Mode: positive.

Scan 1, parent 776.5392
184.0734	999
776.5361	507	precursor
185.0790	197
447.3073	100
144.0996	97
150.1193	97
445.2556	92	C19H42O9P+
406.2352	87
349.2252	85
369.1722	85
Call: Tentatively the lipid PS 35:1 (C41H78NO10P, [M+H]+). RT 7.9 min.

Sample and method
Sample origin: Acropora yongei
MS platform: maXis
Study design: Acropora yongei corals were examined for changes in platelet-activating factor (PAF) and related lipids under tissue growth, shading versus higher UV light, and competitive interactions.
Preparation in this study: Coral tissue extracted in 70% methanol, amitriptyline standard added, methanol blanks on 96-well plates; UPLC C18 with maXis Q-TOF, positive ESI, data-dependent MS/MS.
Method: C18 UPLC, positive ESI, maXis Q-TOF
Extract: 70% methanol
Material: coral tissue extract
Data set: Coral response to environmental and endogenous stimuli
